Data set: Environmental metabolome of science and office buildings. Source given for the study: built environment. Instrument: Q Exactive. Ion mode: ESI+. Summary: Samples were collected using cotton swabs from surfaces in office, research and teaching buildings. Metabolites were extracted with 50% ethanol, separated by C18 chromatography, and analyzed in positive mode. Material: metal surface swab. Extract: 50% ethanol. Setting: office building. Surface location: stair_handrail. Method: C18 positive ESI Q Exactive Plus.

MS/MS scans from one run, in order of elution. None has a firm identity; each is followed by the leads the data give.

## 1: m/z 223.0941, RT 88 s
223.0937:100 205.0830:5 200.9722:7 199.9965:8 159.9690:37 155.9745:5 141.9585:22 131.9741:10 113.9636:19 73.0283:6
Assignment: Tentative composition C10H16NaO4+. This ion alone may not settle the call.

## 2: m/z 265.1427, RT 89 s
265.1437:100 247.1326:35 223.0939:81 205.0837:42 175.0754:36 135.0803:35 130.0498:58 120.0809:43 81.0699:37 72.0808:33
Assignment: Mass differences fit H2O to 247.1326. Low-mass fragments fit 135.0803 C9H11O+, 120.0809 C8H10N+, 81.0699 C6H9+, 72.0808 C4H10N+. Possible markers: 120.0809 (phenylalanine immonium).

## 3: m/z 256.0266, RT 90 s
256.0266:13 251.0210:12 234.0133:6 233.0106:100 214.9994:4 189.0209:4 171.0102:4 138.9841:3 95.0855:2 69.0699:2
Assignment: Likely iron adduct ion: FeC9H14NO4+.

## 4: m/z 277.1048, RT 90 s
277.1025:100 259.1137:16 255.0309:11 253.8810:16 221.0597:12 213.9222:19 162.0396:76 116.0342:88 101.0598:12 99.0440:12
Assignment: Low-mass fragments fit 116.0342 C4H6NO3+, 101.0598 C5H9O2+, 99.0440 C5H7O2+.

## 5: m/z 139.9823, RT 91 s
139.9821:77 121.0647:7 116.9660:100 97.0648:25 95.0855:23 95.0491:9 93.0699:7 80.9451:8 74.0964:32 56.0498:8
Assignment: Unknown.

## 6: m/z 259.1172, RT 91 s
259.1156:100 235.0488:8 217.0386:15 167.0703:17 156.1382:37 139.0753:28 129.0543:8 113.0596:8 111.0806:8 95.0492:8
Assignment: Mass differences fit C6H10O4 to 113.0596. Low-mass fragments fit 167.0703 C9H11O3+, 129.0543 C6H9O3+, 113.0596 C6H9O2+, 111.0806 C7H11O+, 95.0492 C6H7O+.

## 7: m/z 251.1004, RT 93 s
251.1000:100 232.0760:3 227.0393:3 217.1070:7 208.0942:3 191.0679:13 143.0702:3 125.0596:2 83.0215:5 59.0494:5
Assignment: Tentative composition C10H16N2NaO4+.
Assigned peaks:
251.1000 precursor
208.0942 C9H15NNaO3+ (loss of HNCO)
191.0679 C9H12NaO3+ (loss of CH4N2O)
143.0702 C7H11O3+
125.0596 C7H9O2+
59.0494 C3H7O+

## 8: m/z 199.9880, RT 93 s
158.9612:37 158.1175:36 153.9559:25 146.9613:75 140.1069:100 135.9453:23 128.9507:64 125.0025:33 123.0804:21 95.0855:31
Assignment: Likely iron adduct ion: FeC5H8N2O3+.

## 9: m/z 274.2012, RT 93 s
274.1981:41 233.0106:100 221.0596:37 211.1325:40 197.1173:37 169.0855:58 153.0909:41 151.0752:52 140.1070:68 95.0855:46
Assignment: Tentative composition C14H28NO4+. A better scan would help confirm this.
Assigned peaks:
274.1981 precursor
211.1325 C12H19O3+ (loss of C2H9NO)
197.1173 C11H17O3+ (loss of C3H11NO)
140.1070 C8H14NO+
95.0855 C7H11+

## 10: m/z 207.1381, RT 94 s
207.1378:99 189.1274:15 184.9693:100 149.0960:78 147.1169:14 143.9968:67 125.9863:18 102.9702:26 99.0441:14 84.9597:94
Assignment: Ion formula C13H19O2+; adduct and structure open.

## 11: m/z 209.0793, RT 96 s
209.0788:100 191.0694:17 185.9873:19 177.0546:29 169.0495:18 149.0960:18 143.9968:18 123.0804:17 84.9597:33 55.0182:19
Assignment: Mass differences fit H2O to 191.0694. Low-mass fragments fit 169.0495 C8H9O4+, 149.0960 C10H13O+, 123.0804 C8H11O+, 55.0182 C3H3O+.

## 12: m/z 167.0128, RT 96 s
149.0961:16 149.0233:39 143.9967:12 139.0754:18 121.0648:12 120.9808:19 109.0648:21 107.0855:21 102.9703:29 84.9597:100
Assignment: Reads as inorganic or metal-containing ion. A better scan would help confirm this.

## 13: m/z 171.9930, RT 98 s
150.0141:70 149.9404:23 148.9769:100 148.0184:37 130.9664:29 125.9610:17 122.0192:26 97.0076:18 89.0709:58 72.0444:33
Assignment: Reads as inorganic or metal-containing ion. A better scan would help confirm this.

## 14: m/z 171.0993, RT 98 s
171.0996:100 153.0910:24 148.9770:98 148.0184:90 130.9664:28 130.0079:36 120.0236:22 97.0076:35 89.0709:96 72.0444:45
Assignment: No confident match or formula.

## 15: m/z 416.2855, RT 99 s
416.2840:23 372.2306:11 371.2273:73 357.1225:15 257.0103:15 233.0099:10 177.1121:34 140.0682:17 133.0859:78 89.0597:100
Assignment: Likely formula C18H38O9 ([M+NH4]+, ion C18H42NO9+). Class: Organooxygen compounds.
Assigned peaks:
416.2840 precursor
371.2273 C16H35O9+ (loss of C2H7N)
177.1121 C8H17O4+
133.0859 C6H13O3+
89.0597 C4H9O2+
Chance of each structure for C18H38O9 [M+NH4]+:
3,6,9,12,15,18,21,24-octaoxahexacosan-1-ol, CCOCCOCCOCCOCCOCCOCCOCCOCCO, p=41%
none of these, p=59%

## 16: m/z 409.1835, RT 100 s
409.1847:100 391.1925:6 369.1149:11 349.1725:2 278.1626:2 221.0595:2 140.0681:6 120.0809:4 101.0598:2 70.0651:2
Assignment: Low-mass fragments fit 120.0809 C8H10N+, 101.0598 C5H9O2+, 70.0651 C4H8N+. Possible markers: 120.0809 (phenylalanine immonium), 70.0651 (proline immonium).

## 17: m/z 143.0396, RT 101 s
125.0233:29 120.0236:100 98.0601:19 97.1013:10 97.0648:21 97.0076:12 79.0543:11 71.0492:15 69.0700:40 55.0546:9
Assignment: Low-mass fragments fit 98.0601 C5H8NO+, 97.0648 C6H9O+, 79.0543 C6H7+, 71.0492 C4H7O+, 69.0700 C5H9+.

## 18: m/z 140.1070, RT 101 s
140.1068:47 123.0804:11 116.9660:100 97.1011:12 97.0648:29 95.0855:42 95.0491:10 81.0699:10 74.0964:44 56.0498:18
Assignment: Ion formula C8H14NO+; adduct and structure open.
Assigned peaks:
140.1068 precursor
123.0804 C8H11O+ (loss of NH3)
97.1011 C7H13+ (loss of HNCO)
97.0648 C6H9O+ (loss of C2H5N)
95.0855 C7H11+ (loss of CH3NO)
95.0491 C6H7O+ (loss of C2H7N)
81.0699 C6H9+ (loss of C2H5NO)
74.0964 C4H12N+ (loss of C4H2O)
56.0498 C3H6N+ (loss of C5H8O)

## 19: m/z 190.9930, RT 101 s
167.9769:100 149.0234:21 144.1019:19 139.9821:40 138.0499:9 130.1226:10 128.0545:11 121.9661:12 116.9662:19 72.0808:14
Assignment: Reads as inorganic or metal-containing ion.

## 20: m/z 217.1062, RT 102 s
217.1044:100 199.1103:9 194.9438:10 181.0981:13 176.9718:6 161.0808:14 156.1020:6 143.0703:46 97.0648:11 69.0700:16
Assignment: Low-mass fragments fit 161.0808 C7H13O4+, 156.1020 C8H14NO2+, 143.0703 C7H11O3+, 97.0648 C6H9O+, 69.0700 C5H9+.

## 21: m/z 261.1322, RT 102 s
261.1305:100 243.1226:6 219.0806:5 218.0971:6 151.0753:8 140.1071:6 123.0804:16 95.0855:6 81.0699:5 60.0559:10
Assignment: Mass differences fit H2O to 243.1226, C6H12O6 to 81.0699. Low-mass fragments fit 140.1071 C8H14NO+, 123.0804 C8H11O+, 95.0855 C7H11+, 81.0699 C6H9+.

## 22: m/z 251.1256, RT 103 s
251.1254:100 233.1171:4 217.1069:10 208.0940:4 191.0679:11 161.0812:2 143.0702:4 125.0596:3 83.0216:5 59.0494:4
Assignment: Low-mass fragments fit 143.0702 C7H11O3+, 125.0596 C7H9O2+, 59.0494 C3H7O+.

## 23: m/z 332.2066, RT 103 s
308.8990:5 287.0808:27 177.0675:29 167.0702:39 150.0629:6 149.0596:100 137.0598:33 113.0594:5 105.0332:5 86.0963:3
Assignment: Likely formula C16H26O6 ([M+NH4]+, ion C16H30NO6+). A better scan would help confirm this.
Assigned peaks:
167.0702 C9H11O3+
149.0596 C9H9O2+
137.0598 C8H9O2+
113.0594 C6H9O2+
105.0332 C7H5O+

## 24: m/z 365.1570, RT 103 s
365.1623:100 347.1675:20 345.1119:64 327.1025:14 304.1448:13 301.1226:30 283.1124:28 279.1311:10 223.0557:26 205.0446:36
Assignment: Not annotated.

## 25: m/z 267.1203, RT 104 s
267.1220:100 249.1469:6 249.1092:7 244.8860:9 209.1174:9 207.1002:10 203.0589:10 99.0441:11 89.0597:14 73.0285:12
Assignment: Mass differences fit H2O to 249.1092, C2H4O2 to 207.1002. Low-mass fragments fit 99.0441 C5H7O2+, 89.0597 C4H9O2+, 73.0285 C3H5O2+. Possible markers: 89.0597 (polyethylene glycol unit). Tentative formulas, best first: C12H20NaO5+ 0.17.

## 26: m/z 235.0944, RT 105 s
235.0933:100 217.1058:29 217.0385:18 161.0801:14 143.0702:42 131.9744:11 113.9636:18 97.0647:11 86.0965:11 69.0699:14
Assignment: Low-mass fragments fit 143.0702 C7H11O3+, 97.0647 C6H9O+, 86.0965 C5H12N+, 69.0699 C5H9+. Possible markers: 86.0965 (leucine or isoleucine immonium).

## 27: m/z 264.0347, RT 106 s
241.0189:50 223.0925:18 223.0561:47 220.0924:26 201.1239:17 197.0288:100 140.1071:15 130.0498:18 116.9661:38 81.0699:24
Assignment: Low-mass fragments fit 130.0498 C5H8NO3+.

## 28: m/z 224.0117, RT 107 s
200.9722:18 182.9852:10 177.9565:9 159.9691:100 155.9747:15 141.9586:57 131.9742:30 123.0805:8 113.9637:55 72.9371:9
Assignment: Likely iron adduct ion: FeC7H10N3O2+.

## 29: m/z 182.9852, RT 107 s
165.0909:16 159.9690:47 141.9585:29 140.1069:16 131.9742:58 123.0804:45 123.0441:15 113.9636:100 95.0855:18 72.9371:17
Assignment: Likely iron adduct ion: FeC5H7N2O2+. A better scan would help confirm this.

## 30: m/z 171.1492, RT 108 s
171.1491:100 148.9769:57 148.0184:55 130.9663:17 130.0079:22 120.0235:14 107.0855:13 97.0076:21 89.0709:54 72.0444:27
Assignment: Ion formula C9H19N2O+; adduct and structure open. A better scan would help confirm this.
